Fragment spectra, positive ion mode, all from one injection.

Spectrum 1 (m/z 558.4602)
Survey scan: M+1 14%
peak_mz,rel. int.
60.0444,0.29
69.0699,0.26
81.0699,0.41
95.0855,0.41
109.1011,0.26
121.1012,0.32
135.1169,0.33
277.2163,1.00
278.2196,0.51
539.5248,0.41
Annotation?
The ion is C36H61O4+. The selected precursor is its M+1 isotope peak. Estimated probability 0.90. It comes off at 5.5 min. Energy setting: 30.

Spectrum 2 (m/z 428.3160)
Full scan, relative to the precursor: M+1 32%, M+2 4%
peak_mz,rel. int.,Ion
69.0699,0.08,C5H9+
81.0698,0.10,C6H9+
83.0855,0.10,C6H11+
95.0854,0.11,C7H11+
109.1011,0.07,C8H13+
120.0808,0.93,C8H10N+
165.0911,0.18,C10H13O2+
166.0562,0.11,
166.0863,1.00,C9H12NO2+
364.2849,0.10,C22H38NO3+ (loss of C5H4)
Which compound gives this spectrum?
C27H42NO3+; most likely C27H41NO3 as [M+H]+. No structure assigned. Likely class: Carboxylic acids and derivatives. Estimated probability 0.90. It comes off at 5.5 min. Energy setting: 30.

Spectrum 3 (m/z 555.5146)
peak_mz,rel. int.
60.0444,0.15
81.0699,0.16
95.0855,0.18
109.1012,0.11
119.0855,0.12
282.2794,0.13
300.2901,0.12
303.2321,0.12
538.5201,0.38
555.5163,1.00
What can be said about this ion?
Low-mass fragments fit 119.0855 C9H11+, 109.1012 C8H13+, 95.0855 C7H11+, 81.0699 C6H9+, 60.0444 C2H6NO+. It comes off at 5.5 min. Energy setting: 30.

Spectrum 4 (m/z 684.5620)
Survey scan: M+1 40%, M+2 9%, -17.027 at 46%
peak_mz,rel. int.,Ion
81.0698,0.11,C6H9+
85.1012,0.19,C6H13+
89.0597,1.00,
95.0854,0.10,C7H11+
133.0861,0.57,
177.1120,0.19,
331.2637,0.26,C22H35O2+
332.2664,0.13,
573.4882,0.29,
667.5357,0.18,C36H75O10+ (loss of NH3)
Annotation?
[M+NH4]+ of C36H74O10; a weak lead is CCCCCCCCCCCCCCCCCCOCCOCCOCCOCCOCCOCCOCCOCCOCCO or something close to it. Estimated probability 0.52. It comes off at 5.5 min. Energy setting: 30.
Possible structures for C36H74O10 [M+NH4]+ (probability): CCCCCCCCCCCCCCCCCCOCCOCCOCCOCCOCCOCCOCCOCCOCCO, p=0.37 | something else, p=0.63

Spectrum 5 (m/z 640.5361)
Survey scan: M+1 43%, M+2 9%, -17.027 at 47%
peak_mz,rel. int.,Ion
71.0856,0.20,C5H11+
85.1011,0.17,C6H13+
89.0597,1.00,
97.1010,0.07,C7H13+
133.0860,0.60,
177.1121,0.19,
371.2276,0.09,C16H35O9+
536.2737,0.15,
612.3419,0.10,
623.5100,0.24,C34H71O9+ (loss of NH3)
What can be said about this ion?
[M+NH4]+ of C34H70O9; a weak lead is CCCCCCCCCCCCCCCCCCOCCOCCOCCOCCOCCOCCOCCOCCO or something close to it. Likely class: Organooxygen compounds. Estimated probability 0.56. It comes off at 5.5 min. Energy setting: 30.
Possible structures for C34H70O9 [M+NH4]+ (probability): CCCCCCCCCCCCCCCCCCOCCOCCOCCOCCOCCOCCOCCOCCO, p=0.56 | something else, p=0.44

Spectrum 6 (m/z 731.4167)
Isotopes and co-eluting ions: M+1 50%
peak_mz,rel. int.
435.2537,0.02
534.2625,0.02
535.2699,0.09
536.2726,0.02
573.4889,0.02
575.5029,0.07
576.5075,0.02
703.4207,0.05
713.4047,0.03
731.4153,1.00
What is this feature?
Losses from the precursor: CO to 703.4207. It comes off at 5.5 min. Energy setting: 30.

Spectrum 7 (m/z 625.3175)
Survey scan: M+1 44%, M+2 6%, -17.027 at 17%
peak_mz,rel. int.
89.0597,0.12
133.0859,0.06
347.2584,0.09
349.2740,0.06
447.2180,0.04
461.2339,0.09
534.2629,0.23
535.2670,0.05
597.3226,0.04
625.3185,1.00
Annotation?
Formula candidates: C27H49N2O14+ (96% of fragment height). Losses from the precursor: CO to 597.3226. Low-mass fragments fit 133.0859 C6H13O3+, 89.0597 C4H9O2+. Possible markers: 133.0859 (polyethylene glycol unit), 89.0597 (polyethylene glycol unit). It comes off at 5.5 min. Energy setting: 30.

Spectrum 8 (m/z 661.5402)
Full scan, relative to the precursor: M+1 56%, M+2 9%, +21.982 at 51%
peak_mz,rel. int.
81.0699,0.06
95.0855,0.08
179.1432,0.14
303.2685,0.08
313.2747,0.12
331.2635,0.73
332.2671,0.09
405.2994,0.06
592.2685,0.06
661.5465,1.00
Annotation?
Formula candidates: C41H73O6+ (86% of fragment height). If right, neutral C41H72O6, [M+H]+. Assuming C41H73O6+: fragments: 405.2994 C25H41O4+, 331.2635 C22H35O2+, 313.2747 C19H37O3+, 303.2685 C21H35O+, 179.1432 C12H19O+, 95.0855 C7H11+, 81.0699 C6H9+. It comes off at 5.5 min. Energy setting: 30.

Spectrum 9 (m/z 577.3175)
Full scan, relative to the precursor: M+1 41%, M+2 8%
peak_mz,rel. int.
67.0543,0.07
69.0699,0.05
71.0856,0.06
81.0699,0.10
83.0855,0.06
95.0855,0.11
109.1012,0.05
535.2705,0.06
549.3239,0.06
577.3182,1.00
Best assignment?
Formula candidates: C35H45O7+ (90% of fragment height). Losses from the precursor: CO to 549.3239, C3H6 to 535.2705. Low-mass fragments fit 109.1012 C8H13+, 95.0855 C7H11+, 83.0855 C6H11+, 81.0699 C6H9+, 71.0856 C5H11+, 69.0699 C5H9+, 67.0543 C5H7+. It comes off at 5.5 min. Energy setting: 30.

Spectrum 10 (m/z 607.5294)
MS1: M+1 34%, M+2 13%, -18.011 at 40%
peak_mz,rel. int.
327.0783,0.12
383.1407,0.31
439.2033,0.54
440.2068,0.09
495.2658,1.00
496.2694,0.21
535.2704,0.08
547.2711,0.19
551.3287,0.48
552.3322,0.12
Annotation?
Best ion formula, uncertain: C38H71O5+. This ion alone may not settle the call. Much of the strong signal is not assigned to this ion. It comes off at 5.5 min. Energy setting: 30.

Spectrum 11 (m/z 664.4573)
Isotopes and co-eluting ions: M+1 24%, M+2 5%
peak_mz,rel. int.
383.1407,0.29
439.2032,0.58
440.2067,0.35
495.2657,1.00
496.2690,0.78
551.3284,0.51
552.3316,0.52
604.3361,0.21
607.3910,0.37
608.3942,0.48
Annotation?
C42H64O4P+; most likely C42H63O4P as [M+H]+. No structure assigned. The selected precursor is its M+1 isotope peak. Estimated probability 0.76. It comes off at 5.5 min. Energy setting: 30.

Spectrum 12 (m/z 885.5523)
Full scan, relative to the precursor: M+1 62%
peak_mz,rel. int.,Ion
547.2341,1.00,C33H31N4O4+
548.2372,0.62,
549.2447,0.10,
579.2593,0.17,C34H35N4O5+
591.2603,0.20,C35H35N4O5+
606.2476,0.20,C35H34N4O6+•
607.2547,0.90,C35H35N4O6+
608.2587,0.57,
609.2675,0.15,
885.5524,0.51,C55H73N4O6+ precursor
Best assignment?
C55H73N4O6+; most likely C55H72N4O6 as [M+H]+. No structure assigned. Likely class: Tetrapyrroles and derivatives. Estimated probability 0.87. It comes off at 5.5 min. Energy setting: 30.
Possible structures for C55H72N4O6 [M+H]+ (probability): C=CC1=C(C)C2=NC1=CC1=NC(=C(CC)C1=CO)C=c1[nH]c3c(c1C)C(=O)C(C(=O)OC)C=3C1=NC(=C2)C(C)C1CCC(=O)OCC=C(C)CCCC(C)CCCC(C)CCCC(C)C, p=0.30 | C=CC1=C(C)C2=NC1=CC1=NC(=CC3=NC4=C(C5=NC(=C2)C(C)C5CCC(=O)OCC=C(C)CCCC(C)CCCC(C)CCCC(C)C)C(O)(C(=O)OC)C(=O)C4=C3C)C(CC)=C1C, p=0.07 | C=CC1=C2C=C3N=C(C=c4[nH]c5c(c4C)C(=O)C(C(=O)OC)C=5C4=NC(=CC(=N2)C1=CO)C(C)C4CCC(=O)OCC=C(C)CCCC(C)CCCC(C)CCCC(C)C)C(CC)=C3C, p=0.04 | something else, p=0.59

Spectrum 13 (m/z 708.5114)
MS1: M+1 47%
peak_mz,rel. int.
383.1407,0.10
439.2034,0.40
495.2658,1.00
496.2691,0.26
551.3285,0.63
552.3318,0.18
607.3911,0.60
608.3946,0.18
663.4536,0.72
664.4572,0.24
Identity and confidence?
Formula candidates: C44H71NO4P+ (58% of fragment height). Losses from the precursor: C2H7N to 663.4536. It comes off at 5.5 min. Energy setting: 30.

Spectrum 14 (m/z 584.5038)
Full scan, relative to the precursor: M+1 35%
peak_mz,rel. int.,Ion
62.0601,0.20,C2H8NO+
81.0699,0.07,C6H9+
95.0856,0.07,C7H11+
109.1012,0.06,C8H13+
304.2639,0.31,C20H34NO+
306.2794,1.00,C20H36NO+
307.2846,0.11,
322.2742,0.07,C20H36NO2+
324.2901,0.25,C20H38NO2+
584.5083,0.12,C38H66NO3+ precursor
Identity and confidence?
C38H66NO3+; most likely C38H65NO3 as [M+H]+. No structure assigned. Estimated probability 0.71. It comes off at 5.5 min. Energy setting: 30.
Possible structures for C38H65NO3 [M+H]+ (probability): CCC=CCC=CCC=CCCCCCCCC(=O)OCCNC(=O)CCCCCCCC=CCC=CCCCCC (in silico), p=0.10 | CCC=CCC=CCC=CCCCCCCCC(=O)N(CCO)C(=O)CCCCCCCC=CCC=CCCCCC (in silico), p=0.05 | something else, p=0.85

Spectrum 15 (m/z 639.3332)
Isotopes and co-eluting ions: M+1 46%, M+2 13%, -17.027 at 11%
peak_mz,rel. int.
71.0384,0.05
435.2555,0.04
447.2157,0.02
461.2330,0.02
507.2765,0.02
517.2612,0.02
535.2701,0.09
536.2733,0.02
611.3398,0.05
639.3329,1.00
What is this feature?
Losses from the precursor: CO to 611.3398. It comes off at 5.5 min. Energy setting: 30.

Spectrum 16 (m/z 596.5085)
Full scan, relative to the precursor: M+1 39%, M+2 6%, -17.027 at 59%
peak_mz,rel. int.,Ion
71.0856,0.23,C5H11+
85.1012,0.19,C6H13+
89.0597,1.00,
95.0854,0.10,C7H11+
133.0861,0.68,
165.0910,0.21,C10H13O2+
177.1120,0.20,
327.2014,0.14,C14H31O8+
560.5060,0.10,
579.4827,0.39,C32H67O8+ (loss of NH3)
Identity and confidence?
[M+NH4]+ of C32H66O8; a weak lead is CCCCCCCCCCCCCCCCCCOCCOCCOCCOCCOCCOCCOCCO or something close to it. Estimated probability 0.59. It comes off at 5.5 min. Energy setting: 30.
Possible structures for C32H66O8 [M+NH4]+ (probability): CCCCCCCCCCCCCCCCCCOCCOCCOCCOCCOCCOCCOCCO, p=0.59 | something else, p=0.41

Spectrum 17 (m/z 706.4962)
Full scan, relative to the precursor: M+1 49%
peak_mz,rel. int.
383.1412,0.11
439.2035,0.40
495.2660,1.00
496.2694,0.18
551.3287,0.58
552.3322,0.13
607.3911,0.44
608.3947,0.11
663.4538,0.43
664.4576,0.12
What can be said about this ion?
Formula candidates: C44H69NO4P+ (70% of fragment height). It comes off at 5.5 min. Energy setting: 30.

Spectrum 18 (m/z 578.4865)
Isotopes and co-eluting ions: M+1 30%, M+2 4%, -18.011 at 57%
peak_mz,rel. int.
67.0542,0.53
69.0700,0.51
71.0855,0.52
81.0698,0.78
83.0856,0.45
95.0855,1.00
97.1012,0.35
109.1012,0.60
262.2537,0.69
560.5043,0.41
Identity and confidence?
Low-mass fragments fit 109.1012 C8H13+, 97.1012 C7H13+, 95.0855 C7H11+, 83.0856 C6H11+, 81.0698 C6H9+, 71.0855 C5H11+, 69.0700 C5H9+, 67.0542 C5H7+. It comes off at 5.6 min. Energy setting: 30.

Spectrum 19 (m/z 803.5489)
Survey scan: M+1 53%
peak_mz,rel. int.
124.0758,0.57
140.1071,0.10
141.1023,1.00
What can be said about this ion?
Low-mass fragments fit 141.1023 C7H13N2O+, 140.1071 C8H14NO+, 124.0758 C7H10NO+. It comes off at 5.6 min. Energy setting: 30.

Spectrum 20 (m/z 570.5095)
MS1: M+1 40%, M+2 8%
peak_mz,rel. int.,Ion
81.0699,0.14,C6H9+
262.2533,0.43,C18H32N+
263.2611,0.16,
280.2638,0.44,C18H34NO+
281.2673,0.20,
298.2743,0.19,C18H36NO2+
534.4890,0.15,C34H64NO3+ (loss of 2 H2O)
535.4924,0.18,
552.4996,0.68,C34H66NO4+ (loss of H2O)
553.5027,1.00,
Identity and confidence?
The ion is C34H68NO5+. Estimated probability 1.00. It comes off at 5.6 min. Energy setting: 30.

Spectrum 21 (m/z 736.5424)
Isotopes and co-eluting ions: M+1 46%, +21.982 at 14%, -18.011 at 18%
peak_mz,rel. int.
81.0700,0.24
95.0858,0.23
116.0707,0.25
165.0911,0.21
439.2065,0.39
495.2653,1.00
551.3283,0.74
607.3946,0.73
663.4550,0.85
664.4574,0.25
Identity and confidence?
Formula candidates: C46H75NO4P+ (66% of fragment height). Low-mass fragments fit 116.0707 C5H10NO2+, 95.0858 C7H11+, 81.0700 C6H9+. It comes off at 5.6 min. Energy setting: 30.

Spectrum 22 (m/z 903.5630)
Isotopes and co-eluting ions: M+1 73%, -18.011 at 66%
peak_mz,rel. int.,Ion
460.2258,0.31,
492.2524,0.24,C33H34NO3+
519.2387,0.24,
520.2460,0.31,
575.2650,0.15,C35H35N4O4+
593.2756,0.16,C35H37N4O5+
606.2836,0.27,
885.5503,0.20,C55H73N4O6+ (loss of H2O)
886.5579,0.18,C55H74N4O6+•
903.5612,1.00,C55H75N4O7+ precursor
Annotation?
Best ion formula, uncertain: C55H75N4O7+. The call may need more than this one scan. Estimated probability 0.57. It comes off at 5.6 min. Energy setting: 30.

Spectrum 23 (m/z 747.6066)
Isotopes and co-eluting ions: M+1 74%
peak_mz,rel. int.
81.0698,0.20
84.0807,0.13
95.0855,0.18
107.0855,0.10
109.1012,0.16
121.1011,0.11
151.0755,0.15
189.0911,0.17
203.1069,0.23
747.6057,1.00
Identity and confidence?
Low-mass fragments fit 151.0755 C9H11O2+, 121.1011 C9H13+, 109.1012 C8H13+, 107.0855 C8H11+, 95.0855 C7H11+, 84.0807 C5H10N+, 81.0698 C6H9+. Possible markers: 84.0807 (lysine or pipecolate immonium). It comes off at 5.6 min. Energy setting: 30.

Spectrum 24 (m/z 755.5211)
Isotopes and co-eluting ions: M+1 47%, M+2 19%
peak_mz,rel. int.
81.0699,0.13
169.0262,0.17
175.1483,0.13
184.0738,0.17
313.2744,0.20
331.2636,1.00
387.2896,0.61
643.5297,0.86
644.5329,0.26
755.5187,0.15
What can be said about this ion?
Low-mass fragments fit 81.0699 C6H9+. It comes off at 5.6 min. Energy setting: 30.

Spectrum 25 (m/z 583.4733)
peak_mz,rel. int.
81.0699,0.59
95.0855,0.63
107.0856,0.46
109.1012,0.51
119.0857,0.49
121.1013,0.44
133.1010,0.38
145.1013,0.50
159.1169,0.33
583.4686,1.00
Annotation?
Formula candidates: C38H63O4+ (96% of fragment height). Low-mass fragments fit 159.1169 C12H15+, 145.1013 C11H13+, 133.1010 C10H13+, 121.1013 C9H13+, 119.0857 C9H11+, 109.1012 C8H13+, 107.0856 C8H11+, 95.0855 C7H11+, 81.0699 C6H9+. The spectrum may be mixed. It comes off at 5.6 min. Energy setting: 30.

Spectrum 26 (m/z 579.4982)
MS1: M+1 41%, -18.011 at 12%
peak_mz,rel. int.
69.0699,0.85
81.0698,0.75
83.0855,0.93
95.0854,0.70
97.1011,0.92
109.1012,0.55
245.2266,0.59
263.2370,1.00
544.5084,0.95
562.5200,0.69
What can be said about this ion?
Low-mass fragments fit 109.1012 C8H13+, 97.1011 C7H13+, 95.0854 C7H11+, 83.0855 C6H11+, 81.0698 C6H9+, 69.0699 C5H9+. It comes off at 5.6 min. Energy setting: 30.

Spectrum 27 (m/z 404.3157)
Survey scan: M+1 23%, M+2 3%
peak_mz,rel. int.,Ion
56.0495,0.06,C3H6N+
57.0699,0.06,C4H9+
71.0856,0.04,C5H11+
74.0237,0.06,C2H4NO2+
120.0808,0.96,C8H10N+
166.0545,0.19,
166.0862,1.00,C9H12NO2+
167.0897,0.05,
340.2848,0.20,C20H38NO3+ (loss of C5H4)
Annotation?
[M+H]+ of C25H41NO3; probably Phe-C16:0, CCCCCCCCCCCCCCCC(=O)NC(Cc1ccccc1)C(=O)O or a near isomer. Likely class: Carboxylic acids and derivatives. Estimated probability 0.80. It comes off at 5.6 min. Energy setting: 30.
Possible structures for C25H41NO3 [M+H]+ (probability): Phe-C16:0, CCCCCCCCCCCCCCCC(=O)NC(Cc1ccccc1)C(=O)O, p=0.80 | something else, p=0.20

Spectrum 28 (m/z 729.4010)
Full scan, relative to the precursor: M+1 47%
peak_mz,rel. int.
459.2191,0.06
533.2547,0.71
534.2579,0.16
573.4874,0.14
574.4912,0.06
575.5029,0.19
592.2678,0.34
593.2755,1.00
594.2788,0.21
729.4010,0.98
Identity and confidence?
Not annotated. It comes off at 5.7 min. Energy setting: 30.

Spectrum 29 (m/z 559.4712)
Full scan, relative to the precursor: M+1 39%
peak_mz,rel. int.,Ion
67.0542,0.47,C5H7+
81.0699,0.93,C6H9+
95.0855,1.00,C7H11+
109.1011,0.72,C8H13+
121.1011,0.53,C9H13+
135.1168,0.49,C10H15+
261.2215,0.45,C18H29O+
277.2162,0.57,C18H29O2+
513.4308,0.51,C34H57O3+ (loss of C2H6O)
559.4750,0.76,C36H63O4+ precursor
What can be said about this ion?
Best ion formula, uncertain: C36H63O4+. Estimated probability 0.82. It comes off at 5.7 min. Energy setting: 30.

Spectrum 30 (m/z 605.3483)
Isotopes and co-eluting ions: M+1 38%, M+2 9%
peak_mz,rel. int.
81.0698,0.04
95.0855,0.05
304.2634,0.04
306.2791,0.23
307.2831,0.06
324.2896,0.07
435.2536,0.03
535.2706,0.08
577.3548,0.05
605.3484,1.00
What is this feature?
Formula candidates: C38H45N4O3+ (80% of fragment height). Losses from the precursor: CO to 577.3548. Low-mass fragments fit 95.0855 C7H11+, 81.0698 C6H9+. It comes off at 5.7 min. Energy setting: 30.

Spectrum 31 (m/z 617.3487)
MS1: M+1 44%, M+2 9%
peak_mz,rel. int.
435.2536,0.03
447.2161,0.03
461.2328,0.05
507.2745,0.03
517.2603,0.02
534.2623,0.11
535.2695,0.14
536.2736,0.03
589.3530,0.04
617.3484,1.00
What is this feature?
Formula candidates: C38H49O7+ (87% of fragment height). Losses from the precursor: CO to 589.3530. It comes off at 5.7 min. Energy setting: 30.

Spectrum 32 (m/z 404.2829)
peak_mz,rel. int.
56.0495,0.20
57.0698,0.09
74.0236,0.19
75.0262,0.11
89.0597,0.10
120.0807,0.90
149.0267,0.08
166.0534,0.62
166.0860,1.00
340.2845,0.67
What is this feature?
Formula candidates: C21H42NO4S+ (98% of fragment height). If right, neutral C21H41NO4S, [M+H]+. Assuming C21H42NO4S+: fragment formulas: 340.2845 C20H38NO3+, 166.0860 C9H12NO2+, 166.0534 C5H12NO3S+, 149.0267 C5H9O3S+, 120.0807 C8H10N+, 75.0262 C3H7S+, 74.0236 C2H4NO2+, 57.0698 C4H9+, 56.0495 C3H6N+. The spectrum may be mixed. It comes off at 5.7 min. Energy setting: 30.

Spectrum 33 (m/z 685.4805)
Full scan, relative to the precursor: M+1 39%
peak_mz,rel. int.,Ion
74.0964,0.13,
81.0698,0.23,C6H9+
95.0854,0.24,C7H11+
109.1011,0.12,C8H13+
179.1431,0.26,C12H19O+
331.2632,1.00,C22H35O2+
332.2667,0.16,
333.2785,0.13,C22H37O2+
573.4874,0.53,C37H65O4+
574.4910,0.12,
What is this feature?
C38H70O8P+; most likely C38H69O8P as [M+H]+. No structure assigned. Likely class: Glycerophospholipids. Estimated probability 0.86. It comes off at 5.7 min. Energy setting: 30.
Possible structures for C38H69O8P [M+H]+ (probability): CCC=CCC=CCC=CCCCCCCCC(=O)OC(COC(=O)CCCCCCCCCCCCCCC)COP(=O)(O)OC, p=0.30 | CCC=CCC=CCC=CCCCCCCCC(=O)OCC(COP(=O)(O)OC)OC(=O)CCCCCCCCCCCCCCC (in silico), p=0.03 | something else, p=0.67

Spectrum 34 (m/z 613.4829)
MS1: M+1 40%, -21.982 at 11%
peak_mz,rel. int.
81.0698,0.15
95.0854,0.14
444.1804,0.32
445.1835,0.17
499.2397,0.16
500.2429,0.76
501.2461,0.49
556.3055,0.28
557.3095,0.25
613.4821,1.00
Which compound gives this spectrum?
The ion is C39H65O5+. This scan alone may not settle the call. Much of the strong signal is not assigned to this ion. It comes off at 5.7 min. Energy setting: 30.

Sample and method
Source: Medicago sativa (alfalfa silage)
MS platform: Thermo Orbitrap Exploris 120
Method: positive mode
Material: alfalfa silage
Treatment: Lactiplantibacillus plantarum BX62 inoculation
Sample metadata: sample source: BX62 Silage; factor: BX62 inoculation; chromatography: Reversed phase; Phenomenex Kinetex HILIC (50 x 2.1 mm, 2.6 μm)
Title: Silage-derived flavonoids reprogram rumen microbiota to improve milk fat synthesis via rumen-mammary gland axis
